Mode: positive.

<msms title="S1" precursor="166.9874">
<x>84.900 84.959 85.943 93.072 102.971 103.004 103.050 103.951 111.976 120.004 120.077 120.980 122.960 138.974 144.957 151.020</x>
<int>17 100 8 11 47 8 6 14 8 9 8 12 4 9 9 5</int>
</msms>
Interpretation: Reads as inorganic or metal-containing ion. (p = 0.80). Observed at 1.2 min.

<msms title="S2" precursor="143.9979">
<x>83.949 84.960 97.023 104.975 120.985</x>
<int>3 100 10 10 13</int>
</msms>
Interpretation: Reads as inorganic or metal-containing ion. This scan alone may not settle the call. (p = 0.74). Observed at 1.5 min.

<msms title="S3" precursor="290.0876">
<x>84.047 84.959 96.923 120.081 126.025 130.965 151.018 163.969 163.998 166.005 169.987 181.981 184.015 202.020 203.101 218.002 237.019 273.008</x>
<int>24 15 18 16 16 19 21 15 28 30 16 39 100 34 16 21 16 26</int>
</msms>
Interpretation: Ion formula probably C10H13N5NaO4+. Another ion of the same compound would help confirm this. Observed at 0.4 min.

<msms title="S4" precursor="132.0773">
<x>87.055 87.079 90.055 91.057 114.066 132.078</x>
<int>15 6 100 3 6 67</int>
<ann>"C3H7N2O+ (loss of CH3NO)" "" "C3H8NO2+ (loss of CH2N2)" "" "C4H8N3O+ (loss of H2O)" "precursor"</ann>
</msms>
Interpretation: Likely Creatine, CN(CC(=O)O)C(=N)N (C4H9N3O2, [M+H]+). Likely class: Carboxylic acids and derivatives. This scan alone may not settle the call. (p = 0.78). Observed at 0.3 min.
Structure candidates for C4H9N3O2 [M+H]+, most likely first: Creatine, CN(CC(=O)O)C(=N)N 0.78; none of these 0.22

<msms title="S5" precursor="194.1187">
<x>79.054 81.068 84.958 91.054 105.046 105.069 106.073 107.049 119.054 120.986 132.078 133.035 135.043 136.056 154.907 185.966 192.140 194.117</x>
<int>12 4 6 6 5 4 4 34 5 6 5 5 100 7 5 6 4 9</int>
<ann>"C6H7+" "" "" "C7H7+" "" "C8H9+ (loss of C3H7NO2)" "" "C7H7O+ (loss of C4H9NO)" "" "" "" "" "C8H7O2+ (loss of C3H9N)" "" "" "" "" "precursor"</ann>
</msms>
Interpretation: Composition C11H16NO2+; not identified further. This scan alone may not settle the call. (p = 0.98). Observed at 2.2 min.

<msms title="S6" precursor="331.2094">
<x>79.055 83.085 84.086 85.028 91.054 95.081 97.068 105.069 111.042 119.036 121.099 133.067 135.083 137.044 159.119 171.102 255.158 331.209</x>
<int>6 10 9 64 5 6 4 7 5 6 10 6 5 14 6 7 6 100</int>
<ann>"C6H7+" "C6H11+" "" "C4H5O2+" "C7H7+" "" "" "C8H9+" "" "" "" "C9H9O+" "" "C4H9O5+" "C12H15+" "C9H15O3+" "C14H23O4+ (loss of C3H8O2)" "precursor"</ann>
</msms>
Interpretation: Ion formula probably C17H31O6+. This spectrum alone may not be enough to confirm it. (p = 0.57). Observed at 2.4 min.

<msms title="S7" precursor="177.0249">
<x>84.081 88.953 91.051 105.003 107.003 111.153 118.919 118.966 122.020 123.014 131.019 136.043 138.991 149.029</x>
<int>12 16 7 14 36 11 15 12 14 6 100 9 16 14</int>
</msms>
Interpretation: Mass differences fit CO to 149.029, CH2O2 to 131.019. Observed at 0.4 min.

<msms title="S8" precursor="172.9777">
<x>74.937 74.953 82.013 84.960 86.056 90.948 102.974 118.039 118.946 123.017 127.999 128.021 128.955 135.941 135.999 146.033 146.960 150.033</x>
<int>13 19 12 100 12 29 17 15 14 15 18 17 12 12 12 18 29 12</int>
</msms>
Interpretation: Mass differences fit 3 H2O to 118.946. Observed at 0.4 min.

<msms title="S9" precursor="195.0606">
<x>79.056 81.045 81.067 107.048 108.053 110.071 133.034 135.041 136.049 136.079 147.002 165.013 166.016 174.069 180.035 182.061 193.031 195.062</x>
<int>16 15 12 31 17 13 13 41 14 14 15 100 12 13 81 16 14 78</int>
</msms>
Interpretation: Mass differences fit C2H4O2 to 135.041. By mass alone: 79.056 C6H7+. Candidate ion formulas, none certain: C7H16O2PS+ (60% of fragment height). Observed at 2.3 min.

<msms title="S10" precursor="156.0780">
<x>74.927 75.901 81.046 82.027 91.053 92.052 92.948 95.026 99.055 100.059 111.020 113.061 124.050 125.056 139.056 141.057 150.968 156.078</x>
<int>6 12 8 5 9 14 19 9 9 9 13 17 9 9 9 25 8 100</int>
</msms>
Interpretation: Composition C6H10N3O2+; not identified further. This scan alone may not settle the call. Observed at 2.5 min.

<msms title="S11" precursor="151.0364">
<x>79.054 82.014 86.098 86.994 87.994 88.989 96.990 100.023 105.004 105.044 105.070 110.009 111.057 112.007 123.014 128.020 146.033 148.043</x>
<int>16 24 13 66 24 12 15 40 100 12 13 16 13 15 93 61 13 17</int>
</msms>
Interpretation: No confident match or formula. Observed at 2.2 min.

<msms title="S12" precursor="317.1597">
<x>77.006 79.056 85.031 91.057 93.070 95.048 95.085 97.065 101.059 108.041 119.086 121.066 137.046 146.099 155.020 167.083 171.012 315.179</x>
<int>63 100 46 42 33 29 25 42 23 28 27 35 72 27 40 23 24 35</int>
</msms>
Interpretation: By mass alone: 79.056 C6H7+. Observed at 2.6 min.

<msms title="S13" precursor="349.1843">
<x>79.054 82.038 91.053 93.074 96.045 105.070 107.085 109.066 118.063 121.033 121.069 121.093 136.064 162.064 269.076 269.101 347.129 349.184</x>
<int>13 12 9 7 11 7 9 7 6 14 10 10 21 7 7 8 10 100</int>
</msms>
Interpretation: Unknown. Observed at 2.3 min.

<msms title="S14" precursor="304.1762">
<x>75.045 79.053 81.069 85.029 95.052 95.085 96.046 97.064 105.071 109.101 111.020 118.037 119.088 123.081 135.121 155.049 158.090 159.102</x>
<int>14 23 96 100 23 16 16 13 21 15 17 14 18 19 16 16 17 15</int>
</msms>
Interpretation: By mass alone: 85.029 C4H5O2+, 75.045 C3H7O2+. Observed at 2.3 min.

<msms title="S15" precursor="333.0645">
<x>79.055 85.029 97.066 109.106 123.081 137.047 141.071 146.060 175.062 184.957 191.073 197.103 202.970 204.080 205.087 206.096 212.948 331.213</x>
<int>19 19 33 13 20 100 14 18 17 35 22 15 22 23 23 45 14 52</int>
<ann>"C6H7+" "C4H5O2+" "C6H9O+" "" "C8H11O+" "C5H5N4O+" "" "C9H8NO+" "" "" "" "" "" "" "" "" "" ""</ann>
</msms>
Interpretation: [M+Na]+ of C12H14N4O4S; a weak lead is Sulfadimethoxine, COc1cc(NS(=O)(=O)c2ccc(N)cc2)nc(OC)n1 or something close to it. Another ion of the same compound would help confirm this. (p = 0.62). Observed at 2.5 min.

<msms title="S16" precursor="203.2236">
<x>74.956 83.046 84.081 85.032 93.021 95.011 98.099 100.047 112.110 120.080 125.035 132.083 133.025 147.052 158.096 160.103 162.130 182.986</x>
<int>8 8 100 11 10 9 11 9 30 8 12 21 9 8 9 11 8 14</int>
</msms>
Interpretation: [M+H]+ of C10H26N4; best candidate, uncertain: Spermine, NCCCNCCCCNCCCN. Much of the strong signal is not assigned to this ion. Observed at 2.3 min.

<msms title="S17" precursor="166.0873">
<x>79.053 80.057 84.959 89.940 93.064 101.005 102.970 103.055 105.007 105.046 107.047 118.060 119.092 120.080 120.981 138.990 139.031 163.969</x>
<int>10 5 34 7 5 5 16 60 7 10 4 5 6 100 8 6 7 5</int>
<ann>"C6H7+ (piece *c1ccccc1)" "" "" "" "" "" "" "C8H7+ (loss of CH5NO2)" "" "" "" "" "" "C8H10N+ phenylalanine immonium" "" "" "" ""</ann>
</msms>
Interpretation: Likely Phenylalanine, NC(Cc1ccccc1)C(=O)O (C9H11NO2, [M+H]+). Likely class: Carboxylic acids and derivatives. This scan alone may not settle the call. (p = 0.82). Observed at 0.6 min.
Structure candidates for C9H11NO2 [M+H]+, most likely first: Phenylalanine, NC(Cc1ccccc1)C(=O)O 0.82; none of these 0.18

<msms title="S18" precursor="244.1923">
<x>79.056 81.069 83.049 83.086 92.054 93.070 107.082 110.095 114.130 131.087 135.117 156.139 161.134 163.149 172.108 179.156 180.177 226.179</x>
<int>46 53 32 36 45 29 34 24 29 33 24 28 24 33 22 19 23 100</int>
<ann>"C6H7+" "C6H9+" "C5H7O+" "C6H11+" "" "C7H9+" "" "C7H12N+" "" "C10H11+" "C10H15+" "C9H18NO+ (loss of C4H8O2)" "C12H17+ (loss of CH9NO3)" "C12H19+ (loss of CH7NO3)" "" "" "" "C13H24NO2+ (loss of H2O)"</ann>
</msms>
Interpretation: Ion formula probably C13H26NO3+. (p = 0.59). Observed at 2.5 min.

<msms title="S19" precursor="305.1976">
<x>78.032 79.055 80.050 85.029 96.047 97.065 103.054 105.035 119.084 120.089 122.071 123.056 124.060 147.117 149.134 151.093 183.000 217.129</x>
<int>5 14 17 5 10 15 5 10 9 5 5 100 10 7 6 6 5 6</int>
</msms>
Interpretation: By mass alone: 149.134 C11H17+, 79.055 C6H7+. Candidate ion formulas, none certain: C16H25N4O2+ (71% of fragment height). Observed at 2.5 min.

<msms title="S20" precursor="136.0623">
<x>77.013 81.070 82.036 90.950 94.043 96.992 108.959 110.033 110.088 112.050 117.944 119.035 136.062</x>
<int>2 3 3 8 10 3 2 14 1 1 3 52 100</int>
<ann>"C4HN2+ (loss of CH5N3)" "" "" "" "" "" "" "" "" "" "" "C5H3N4+ (loss of NH3)" "precursor"</ann>
</msms>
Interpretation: Composition C5H6N5+; not identified further. This scan alone may not settle the call. (p = 0.98). Observed at 0.6 min.

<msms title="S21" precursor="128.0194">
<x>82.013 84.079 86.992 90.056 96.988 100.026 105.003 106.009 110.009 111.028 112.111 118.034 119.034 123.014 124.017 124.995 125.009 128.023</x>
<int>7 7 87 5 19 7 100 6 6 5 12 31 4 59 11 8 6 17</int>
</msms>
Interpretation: Probably not a sample metabolite as such: magnesium adduct ion, MgC3H6NO3+. This scan alone may not settle the call. (p = 0.71). Observed at 0.3 min.

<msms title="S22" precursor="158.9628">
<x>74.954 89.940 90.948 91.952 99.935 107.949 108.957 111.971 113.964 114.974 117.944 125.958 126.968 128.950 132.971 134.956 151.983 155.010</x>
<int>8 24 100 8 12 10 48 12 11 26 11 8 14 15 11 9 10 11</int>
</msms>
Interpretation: Reads as inorganic or metal-containing ion. (p = 0.80). Observed at 0.2 min.

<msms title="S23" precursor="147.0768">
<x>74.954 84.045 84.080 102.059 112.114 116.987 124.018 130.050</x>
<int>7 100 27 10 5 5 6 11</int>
<ann>"" "C4H6NO+ (loss of CH5NO2)" "" "" "" "" "" "C5H8NO3+ (loss of NH3)"</ann>
</msms>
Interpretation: Likely Glutamine, NC(=O)CCC(N)C(=O)O (C5H10N2O3, [M+H]+). (p = 0.87). Observed at 0.5 min.
Structure candidates for C5H10N2O3 [M+H]+, most likely first: Glutamine, NC(=O)CCC(N)C(=O)O 0.87; none of these 0.13

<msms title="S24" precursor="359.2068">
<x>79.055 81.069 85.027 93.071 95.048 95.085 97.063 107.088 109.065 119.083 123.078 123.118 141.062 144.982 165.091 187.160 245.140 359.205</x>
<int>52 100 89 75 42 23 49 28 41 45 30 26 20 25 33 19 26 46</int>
<ann>"C6H7+" "C6H9+" "C4H5O2+" "C7H9+" "C6H7O+" "C7H11+" "" "" "C7H9O+" "" "" "C9H15+" "" "" "C10H13O2+" "" "C12H21O5+" "precursor"</ann>
</msms>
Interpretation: Ion formula probably C18H31O7+. (p = 0.83). Observed at 2.6 min.

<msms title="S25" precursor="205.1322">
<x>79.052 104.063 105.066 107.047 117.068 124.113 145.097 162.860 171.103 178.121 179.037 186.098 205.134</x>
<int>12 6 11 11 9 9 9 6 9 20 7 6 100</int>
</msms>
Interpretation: Ion formula probably C12H17N2O+. This scan alone may not settle the call. Observed at 2.5 min.

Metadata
Organism: Mus musculus
MS platform: maXis
Material: heart tissue
Health: uninfected control
Title: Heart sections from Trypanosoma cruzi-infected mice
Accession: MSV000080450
